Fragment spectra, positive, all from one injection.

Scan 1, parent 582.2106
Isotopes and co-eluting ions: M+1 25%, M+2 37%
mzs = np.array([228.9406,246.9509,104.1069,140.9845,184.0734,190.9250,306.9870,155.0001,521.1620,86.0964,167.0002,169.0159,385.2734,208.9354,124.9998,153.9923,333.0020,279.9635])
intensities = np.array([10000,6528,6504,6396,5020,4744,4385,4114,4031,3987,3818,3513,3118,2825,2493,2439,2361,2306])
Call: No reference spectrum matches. No formula scored well. Small ions: 104.1069 C5H14NO+, 86.0964 C5H12N+. It comes off at 9.3 min. Energy setting: 40.

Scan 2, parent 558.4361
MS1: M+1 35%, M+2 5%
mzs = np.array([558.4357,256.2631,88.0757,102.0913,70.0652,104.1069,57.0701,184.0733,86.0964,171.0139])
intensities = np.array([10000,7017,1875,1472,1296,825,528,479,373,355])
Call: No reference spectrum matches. Formula candidates: C31H60NO7+, score 0.80. Under C31H60NO7+: fragment formulas: 256.2631 C16H34NO+, 104.1069 C5H14NO+, 102.0913 C5H12NO+, 88.0757 C4H10NO+, 86.0964 C5H12N+, 70.0652 C4H8N+, 57.0701 C4H9+. It comes off at 9.3 min. Energy setting: 40.

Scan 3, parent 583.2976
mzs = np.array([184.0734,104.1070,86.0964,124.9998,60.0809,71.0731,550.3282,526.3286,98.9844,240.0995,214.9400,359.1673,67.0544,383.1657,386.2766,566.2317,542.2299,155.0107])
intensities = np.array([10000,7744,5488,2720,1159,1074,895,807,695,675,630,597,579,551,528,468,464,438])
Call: Reads as multiply charged ion. Another ion of the same compound would help confirm this. The spectrum may be mixed. It comes off at 9.3 min. Energy setting: 40.

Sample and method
Sample origin: Homo sapiens
Mass spectrometer: Thermo Q Exactive HF-X Orbitrap
Material: monocytes (cultured cells)
Treatment: beta-glucan
Method: reversed phase C18, positive mode
Sample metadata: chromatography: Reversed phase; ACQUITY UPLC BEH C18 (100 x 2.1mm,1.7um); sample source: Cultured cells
Study: Lactate activates trained immunity by fueling the tricarboxylic acid cycle and regulating histone lactylation
